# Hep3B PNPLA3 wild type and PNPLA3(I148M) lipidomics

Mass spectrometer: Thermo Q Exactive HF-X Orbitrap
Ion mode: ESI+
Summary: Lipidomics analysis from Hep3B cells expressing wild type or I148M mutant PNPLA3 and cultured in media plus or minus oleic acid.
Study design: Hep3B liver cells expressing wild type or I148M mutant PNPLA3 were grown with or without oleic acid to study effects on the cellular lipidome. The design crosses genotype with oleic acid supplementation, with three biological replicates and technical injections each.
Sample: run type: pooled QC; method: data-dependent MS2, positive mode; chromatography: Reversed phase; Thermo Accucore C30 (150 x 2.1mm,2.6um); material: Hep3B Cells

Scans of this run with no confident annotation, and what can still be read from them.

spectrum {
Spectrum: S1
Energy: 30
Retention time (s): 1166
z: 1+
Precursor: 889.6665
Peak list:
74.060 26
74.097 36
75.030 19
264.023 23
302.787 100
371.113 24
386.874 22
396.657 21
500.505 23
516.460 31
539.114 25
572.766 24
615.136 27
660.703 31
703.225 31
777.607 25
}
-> Composition C55H94KO6+; not identified further. Another ion of the same compound would help confirm this. Some main peaks are unassigned, so the spectrum may be mixed.

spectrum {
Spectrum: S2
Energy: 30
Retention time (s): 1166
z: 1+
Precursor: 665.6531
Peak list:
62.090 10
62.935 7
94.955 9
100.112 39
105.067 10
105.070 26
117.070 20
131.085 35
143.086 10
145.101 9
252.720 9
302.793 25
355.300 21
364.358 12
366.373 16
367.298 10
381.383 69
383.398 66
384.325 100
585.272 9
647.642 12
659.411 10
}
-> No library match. Formula: undetermined. The spectrum may be mixed.

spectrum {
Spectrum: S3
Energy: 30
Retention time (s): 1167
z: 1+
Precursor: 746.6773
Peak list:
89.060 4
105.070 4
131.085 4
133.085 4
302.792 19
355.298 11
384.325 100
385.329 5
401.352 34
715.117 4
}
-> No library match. Tentative formulas, best first: C44H93NO5P+, score 0.34.

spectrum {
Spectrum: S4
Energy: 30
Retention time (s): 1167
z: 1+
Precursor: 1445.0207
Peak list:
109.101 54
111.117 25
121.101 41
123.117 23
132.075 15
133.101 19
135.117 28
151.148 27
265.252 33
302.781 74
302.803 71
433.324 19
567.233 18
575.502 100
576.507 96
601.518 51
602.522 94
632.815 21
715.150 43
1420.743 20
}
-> Composition C79H148NO17P2+; not identified further. A better scan would help confirm this. Some main peaks are unassigned, so the spectrum may be mixed.

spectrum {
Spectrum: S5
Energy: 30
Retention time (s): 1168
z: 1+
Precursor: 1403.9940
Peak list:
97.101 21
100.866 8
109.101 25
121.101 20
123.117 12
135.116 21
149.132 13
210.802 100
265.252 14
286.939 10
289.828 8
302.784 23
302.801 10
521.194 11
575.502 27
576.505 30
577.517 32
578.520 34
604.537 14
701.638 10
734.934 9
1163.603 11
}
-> Composition C77H145O17P2+; not identified further. A better scan would help confirm this. Some main peaks are unassigned, so the spectrum may be mixed.

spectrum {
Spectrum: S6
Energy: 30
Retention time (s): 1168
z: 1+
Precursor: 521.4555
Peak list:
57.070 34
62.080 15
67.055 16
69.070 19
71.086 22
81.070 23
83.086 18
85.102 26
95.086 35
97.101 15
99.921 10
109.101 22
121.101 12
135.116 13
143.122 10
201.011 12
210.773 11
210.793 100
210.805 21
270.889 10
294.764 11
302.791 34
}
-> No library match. Formula: undetermined.

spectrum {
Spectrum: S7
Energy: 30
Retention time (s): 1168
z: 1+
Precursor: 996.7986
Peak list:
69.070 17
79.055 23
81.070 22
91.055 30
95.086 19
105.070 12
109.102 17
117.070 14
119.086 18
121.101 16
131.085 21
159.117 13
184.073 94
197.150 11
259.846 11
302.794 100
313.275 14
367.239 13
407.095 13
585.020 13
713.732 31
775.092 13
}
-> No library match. Formula: undetermined.

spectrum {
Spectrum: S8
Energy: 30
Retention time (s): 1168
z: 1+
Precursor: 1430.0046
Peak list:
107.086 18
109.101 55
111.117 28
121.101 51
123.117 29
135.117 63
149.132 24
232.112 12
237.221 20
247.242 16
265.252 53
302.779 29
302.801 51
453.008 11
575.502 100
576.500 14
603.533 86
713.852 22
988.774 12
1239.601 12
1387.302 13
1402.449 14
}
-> Composition C79H147O17P2+; not identified further. A better scan would help confirm this.

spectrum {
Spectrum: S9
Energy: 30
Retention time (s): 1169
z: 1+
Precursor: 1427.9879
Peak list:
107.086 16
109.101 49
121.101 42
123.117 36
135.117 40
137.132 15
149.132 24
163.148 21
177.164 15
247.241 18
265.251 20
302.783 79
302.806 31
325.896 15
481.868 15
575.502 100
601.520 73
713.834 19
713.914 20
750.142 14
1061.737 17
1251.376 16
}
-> Best ion formula, uncertain: C79H145O17P2+. A better scan would help confirm this. Some main peaks are unassigned, so the spectrum may be mixed.

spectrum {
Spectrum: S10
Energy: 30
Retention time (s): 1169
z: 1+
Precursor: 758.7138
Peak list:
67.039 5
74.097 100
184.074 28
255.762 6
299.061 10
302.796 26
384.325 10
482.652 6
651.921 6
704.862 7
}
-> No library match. Tentative formulas, best first: C46H97NO4P+, score 0.44.

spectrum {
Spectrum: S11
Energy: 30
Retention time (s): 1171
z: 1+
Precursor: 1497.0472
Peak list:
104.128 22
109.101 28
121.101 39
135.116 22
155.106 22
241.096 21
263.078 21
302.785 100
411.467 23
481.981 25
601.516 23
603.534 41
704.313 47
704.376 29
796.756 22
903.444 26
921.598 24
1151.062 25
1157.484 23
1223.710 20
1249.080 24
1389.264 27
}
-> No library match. Formula: undetermined.

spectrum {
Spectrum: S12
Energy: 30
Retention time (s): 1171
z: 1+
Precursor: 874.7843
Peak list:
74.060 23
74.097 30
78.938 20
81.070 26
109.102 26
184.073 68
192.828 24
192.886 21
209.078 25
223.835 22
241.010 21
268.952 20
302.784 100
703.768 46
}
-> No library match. Formula: undetermined.

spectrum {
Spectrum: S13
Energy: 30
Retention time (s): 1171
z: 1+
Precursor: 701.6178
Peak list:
105.070 8 "C8H9+"
117.070 4 "C9H9+"
131.085 8 "C10H11+"
302.790 8
355.299 12
367.298 5
384.325 100
401.352 19
}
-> Best ion formula, uncertain: C44H81N2O4+. Class: Fatty Acyls.
Ranked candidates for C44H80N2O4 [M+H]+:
  CCCCCCC(O)CCCCCCCCCCC(=O)NCc1cccc(CNC(=O)CCCCCCCCCCC(O)CCCCCC)c1, p=0.50
  none of these, p=0.50

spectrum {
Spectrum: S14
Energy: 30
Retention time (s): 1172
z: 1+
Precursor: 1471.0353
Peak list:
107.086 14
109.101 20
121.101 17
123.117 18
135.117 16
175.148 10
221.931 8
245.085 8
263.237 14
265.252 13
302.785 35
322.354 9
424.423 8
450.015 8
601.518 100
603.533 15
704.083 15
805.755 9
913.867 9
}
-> Best ion formula, uncertain: C81H150NO17P2+. Some main peaks are unassigned, so the spectrum may be mixed.

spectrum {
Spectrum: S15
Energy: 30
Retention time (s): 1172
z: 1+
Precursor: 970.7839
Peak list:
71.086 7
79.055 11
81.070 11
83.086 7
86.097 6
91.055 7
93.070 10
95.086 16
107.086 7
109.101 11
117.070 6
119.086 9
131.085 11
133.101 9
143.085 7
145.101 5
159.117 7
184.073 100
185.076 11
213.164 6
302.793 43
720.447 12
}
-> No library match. Formula: undetermined.

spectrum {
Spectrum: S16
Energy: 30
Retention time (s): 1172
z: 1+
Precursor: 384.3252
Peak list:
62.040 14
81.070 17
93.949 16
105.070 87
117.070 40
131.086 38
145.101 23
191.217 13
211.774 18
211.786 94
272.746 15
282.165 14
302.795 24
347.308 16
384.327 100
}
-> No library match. Formula: undetermined.

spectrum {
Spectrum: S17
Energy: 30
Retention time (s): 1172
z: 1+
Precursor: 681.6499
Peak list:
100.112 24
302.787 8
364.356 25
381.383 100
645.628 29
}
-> Composition C42H85N2O4+; not identified further.

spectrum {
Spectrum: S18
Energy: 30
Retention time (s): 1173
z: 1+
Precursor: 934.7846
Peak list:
67.055 37 "C5H7+"
81.070 77 "C6H9+"
95.086 69 "C7H11+"
101.008 29
107.086 44 "C8H11+"
109.101 42 "C8H13+"
114.907 28
119.086 37 "C9H11+"
135.117 46 "C10H15+"
269.093 32
302.781 63
302.802 100
703.741 47
}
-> Best ion formula, uncertain: C60H104NO6+.

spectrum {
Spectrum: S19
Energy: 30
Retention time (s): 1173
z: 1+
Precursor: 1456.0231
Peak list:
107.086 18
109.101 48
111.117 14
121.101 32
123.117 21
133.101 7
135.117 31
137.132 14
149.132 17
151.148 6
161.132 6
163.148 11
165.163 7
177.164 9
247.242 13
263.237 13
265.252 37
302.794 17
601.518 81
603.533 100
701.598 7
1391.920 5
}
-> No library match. Formula: undetermined.

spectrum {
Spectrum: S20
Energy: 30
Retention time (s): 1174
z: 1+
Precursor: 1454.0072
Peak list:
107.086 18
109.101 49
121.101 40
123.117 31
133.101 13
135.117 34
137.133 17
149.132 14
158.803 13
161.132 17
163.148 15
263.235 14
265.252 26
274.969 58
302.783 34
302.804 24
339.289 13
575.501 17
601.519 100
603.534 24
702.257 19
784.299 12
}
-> Composition C81H147O17P2+; not identified further. A better scan would help confirm this.

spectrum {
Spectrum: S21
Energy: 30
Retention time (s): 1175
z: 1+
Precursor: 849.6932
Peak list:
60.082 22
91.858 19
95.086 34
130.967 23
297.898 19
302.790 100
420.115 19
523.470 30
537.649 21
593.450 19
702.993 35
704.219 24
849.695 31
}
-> Best ion formula, uncertain: C53H94NaO6+. Another ion of the same compound would help confirm this. Some main peaks are unassigned, so the spectrum may be mixed. The spectrum may be mixed.

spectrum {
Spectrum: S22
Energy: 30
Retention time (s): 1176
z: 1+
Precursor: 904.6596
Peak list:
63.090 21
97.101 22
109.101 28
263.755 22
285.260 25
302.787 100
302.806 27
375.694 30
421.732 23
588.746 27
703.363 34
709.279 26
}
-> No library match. Formula: undetermined.
